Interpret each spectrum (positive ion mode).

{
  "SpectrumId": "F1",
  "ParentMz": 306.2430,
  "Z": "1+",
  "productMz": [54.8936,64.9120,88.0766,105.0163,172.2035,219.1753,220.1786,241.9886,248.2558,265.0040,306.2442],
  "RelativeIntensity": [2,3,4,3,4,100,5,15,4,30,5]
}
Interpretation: No annotation. Retention 2568 s.

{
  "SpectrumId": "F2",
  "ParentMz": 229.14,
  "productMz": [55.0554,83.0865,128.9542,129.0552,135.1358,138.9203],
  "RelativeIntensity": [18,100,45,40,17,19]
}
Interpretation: No confident match or formula. Retention 1894 s.

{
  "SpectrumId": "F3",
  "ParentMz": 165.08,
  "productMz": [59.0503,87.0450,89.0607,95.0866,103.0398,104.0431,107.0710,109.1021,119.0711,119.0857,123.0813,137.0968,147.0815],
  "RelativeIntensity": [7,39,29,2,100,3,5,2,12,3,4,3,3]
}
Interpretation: Unassigned. Retention 83 s.

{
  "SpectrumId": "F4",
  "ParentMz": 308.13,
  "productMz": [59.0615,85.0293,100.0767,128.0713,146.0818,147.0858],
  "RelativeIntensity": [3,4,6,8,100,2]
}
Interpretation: Small ions: 146.0818 C6H12NO3+, 128.0713 C6H10NO2+, 100.0767 C5H10NO+. Retention 600 s.

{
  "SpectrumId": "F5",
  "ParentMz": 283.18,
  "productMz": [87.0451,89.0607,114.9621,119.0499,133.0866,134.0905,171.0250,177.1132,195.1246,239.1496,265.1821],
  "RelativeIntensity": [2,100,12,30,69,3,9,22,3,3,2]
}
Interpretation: Small ions: 133.0866 C6H13O3+, 89.0607 C4H9O2+. Commonly read as 133.0866 (polyethylene glycol unit), 89.0607 (polyethylene glycol unit), though other structures fit. Retention 124 s.

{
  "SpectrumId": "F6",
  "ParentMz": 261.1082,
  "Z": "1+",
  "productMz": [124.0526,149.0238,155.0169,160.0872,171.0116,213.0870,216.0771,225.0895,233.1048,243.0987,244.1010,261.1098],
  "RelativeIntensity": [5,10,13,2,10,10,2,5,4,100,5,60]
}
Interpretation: Not annotated. Retention 624 s.

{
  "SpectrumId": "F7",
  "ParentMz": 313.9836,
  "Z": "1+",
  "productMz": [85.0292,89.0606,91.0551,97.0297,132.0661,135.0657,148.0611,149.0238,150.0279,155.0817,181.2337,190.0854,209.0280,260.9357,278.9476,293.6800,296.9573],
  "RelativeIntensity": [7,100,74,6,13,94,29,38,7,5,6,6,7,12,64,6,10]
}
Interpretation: Small ions: 91.0551 C7H7+, 89.0606 C4H9O2+, 85.0292 C4H5O2+. Commonly read as 91.0551 (benzyl or tropylium), 89.0606 (polyethylene glycol unit), though other structures fit. Retention 622 s.

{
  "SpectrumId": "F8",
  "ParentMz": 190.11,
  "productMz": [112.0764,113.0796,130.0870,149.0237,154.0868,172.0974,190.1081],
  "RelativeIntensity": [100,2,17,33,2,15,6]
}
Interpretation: Small ions: 130.0870 C6H12NO2+, 112.0764 C6H10NO+. Retention 451 s.

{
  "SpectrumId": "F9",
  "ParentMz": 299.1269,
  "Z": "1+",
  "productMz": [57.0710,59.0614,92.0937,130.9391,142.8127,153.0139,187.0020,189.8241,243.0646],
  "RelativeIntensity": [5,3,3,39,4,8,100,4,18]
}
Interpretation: No annotation. Retention 1386 s.

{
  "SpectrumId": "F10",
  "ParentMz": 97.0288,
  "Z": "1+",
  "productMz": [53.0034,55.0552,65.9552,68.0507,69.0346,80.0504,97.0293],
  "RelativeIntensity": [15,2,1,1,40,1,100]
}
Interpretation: Small ions: 69.0346 C4H5O+. Retention 315 s.

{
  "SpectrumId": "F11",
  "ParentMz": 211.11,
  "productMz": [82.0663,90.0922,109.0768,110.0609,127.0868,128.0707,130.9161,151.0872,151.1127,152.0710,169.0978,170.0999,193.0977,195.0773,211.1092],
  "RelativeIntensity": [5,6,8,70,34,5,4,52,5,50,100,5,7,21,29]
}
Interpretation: Small ions: 169.0978 C8H13N2O2+, 151.0872 C8H11N2O+, 110.0609 C6H8NO+, 109.0768 C6H9N2+, 90.0922 C4H12NO+. Retention 185 s.

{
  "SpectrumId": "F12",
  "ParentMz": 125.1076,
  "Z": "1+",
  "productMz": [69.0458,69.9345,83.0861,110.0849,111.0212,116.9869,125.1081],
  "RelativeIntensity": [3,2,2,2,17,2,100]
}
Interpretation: Small ions: 83.0861 C6H11+, 69.0458 C3H5N2+. Retention 2541 s.

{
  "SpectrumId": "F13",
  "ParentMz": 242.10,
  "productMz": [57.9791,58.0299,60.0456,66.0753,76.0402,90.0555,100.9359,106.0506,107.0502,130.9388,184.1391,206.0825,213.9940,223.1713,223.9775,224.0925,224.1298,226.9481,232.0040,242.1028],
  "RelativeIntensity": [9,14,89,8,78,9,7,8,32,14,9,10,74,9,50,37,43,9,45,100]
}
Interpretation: Small ions: 106.0506 C3H8NO3+, 90.0555 C3H8NO2+, 76.0402 C2H6NO2+. Retention 216 s.

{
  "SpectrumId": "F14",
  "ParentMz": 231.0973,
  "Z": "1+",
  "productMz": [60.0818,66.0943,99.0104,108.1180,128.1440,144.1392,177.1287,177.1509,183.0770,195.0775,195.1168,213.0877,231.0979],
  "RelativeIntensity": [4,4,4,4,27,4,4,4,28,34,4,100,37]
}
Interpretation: No annotation. Retention 748 s.

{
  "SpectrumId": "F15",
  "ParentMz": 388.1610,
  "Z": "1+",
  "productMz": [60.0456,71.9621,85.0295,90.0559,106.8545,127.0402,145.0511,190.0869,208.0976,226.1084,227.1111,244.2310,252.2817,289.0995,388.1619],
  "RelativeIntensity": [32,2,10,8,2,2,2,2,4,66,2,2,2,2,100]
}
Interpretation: Small ions: 90.0559 C3H8NO2+, 85.0295 C4H5O2+. Retention 668 s.

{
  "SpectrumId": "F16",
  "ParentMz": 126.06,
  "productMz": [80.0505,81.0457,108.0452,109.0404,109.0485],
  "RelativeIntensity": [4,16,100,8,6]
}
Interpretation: No annotation. Retention 308 s.

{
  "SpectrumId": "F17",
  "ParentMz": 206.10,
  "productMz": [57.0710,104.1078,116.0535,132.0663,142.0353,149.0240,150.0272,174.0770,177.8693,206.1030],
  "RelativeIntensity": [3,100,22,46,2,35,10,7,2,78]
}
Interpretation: Small ions: 132.0663 C5H10NO3+, 104.1078 C5H14NO+. Commonly read as 104.1078 (choline), though other structures fit. Retention 430 s.

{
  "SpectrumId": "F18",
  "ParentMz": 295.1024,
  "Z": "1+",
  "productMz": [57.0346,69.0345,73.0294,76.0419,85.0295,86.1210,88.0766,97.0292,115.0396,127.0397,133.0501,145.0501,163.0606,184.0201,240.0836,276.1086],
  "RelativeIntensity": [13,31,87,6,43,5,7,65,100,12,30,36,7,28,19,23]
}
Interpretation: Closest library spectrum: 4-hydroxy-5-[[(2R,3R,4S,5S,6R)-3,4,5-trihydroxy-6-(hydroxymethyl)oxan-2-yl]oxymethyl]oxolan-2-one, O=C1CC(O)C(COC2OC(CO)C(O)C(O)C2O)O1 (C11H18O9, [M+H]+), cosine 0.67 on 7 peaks; too weak to name it. Small ions: 127.0397 C6H7O3+, 115.0396 C5H7O3+, 97.0292 C5H5O2+, 88.0766 C4H10NO+, 85.0295 C4H5O2+, 73.0294 C3H5O2+, 69.0345 C4H5O+. Retention 747 s.

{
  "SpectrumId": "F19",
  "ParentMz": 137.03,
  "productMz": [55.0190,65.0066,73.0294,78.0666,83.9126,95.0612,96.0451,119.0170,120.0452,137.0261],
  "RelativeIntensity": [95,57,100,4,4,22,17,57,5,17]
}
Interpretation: Unknown. Retention 536 s.

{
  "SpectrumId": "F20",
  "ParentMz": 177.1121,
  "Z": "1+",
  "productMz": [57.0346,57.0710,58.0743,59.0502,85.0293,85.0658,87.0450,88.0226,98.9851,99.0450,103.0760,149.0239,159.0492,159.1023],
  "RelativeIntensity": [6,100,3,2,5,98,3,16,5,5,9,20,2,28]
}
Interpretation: Small ions: 159.1023 C8H15O3+, 103.0760 C5H11O2+, 85.0658 C5H9O+. Retention 406 s.

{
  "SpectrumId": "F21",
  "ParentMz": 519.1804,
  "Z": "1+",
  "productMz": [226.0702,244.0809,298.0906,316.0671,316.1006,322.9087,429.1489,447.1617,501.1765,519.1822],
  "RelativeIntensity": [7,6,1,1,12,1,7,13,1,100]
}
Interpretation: Unknown. Retention 703 s.

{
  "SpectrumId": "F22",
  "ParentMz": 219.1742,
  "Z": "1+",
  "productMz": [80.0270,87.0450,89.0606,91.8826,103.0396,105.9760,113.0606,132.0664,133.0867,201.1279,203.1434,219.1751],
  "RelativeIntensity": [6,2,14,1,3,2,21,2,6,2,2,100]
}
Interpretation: Unassigned. Retention 194 s.

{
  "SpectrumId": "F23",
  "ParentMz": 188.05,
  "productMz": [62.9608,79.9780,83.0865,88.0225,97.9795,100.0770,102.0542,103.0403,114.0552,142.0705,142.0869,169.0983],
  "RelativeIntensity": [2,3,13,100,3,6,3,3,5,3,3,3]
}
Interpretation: Small ions: 114.0552 C5H8NO2+, 83.0865 C6H11+. Retention 292 s.

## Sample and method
Sample origin: Nocardioides_sp
Acquired on: Q Exactive
Preparation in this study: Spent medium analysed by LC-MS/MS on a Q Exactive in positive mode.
Strain: URHA0020
Method: Q Exactive, positive mode, LC-MS/MS
Material: spent medium
Treatment: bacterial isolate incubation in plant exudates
Project: Avena isolates exudates uptake
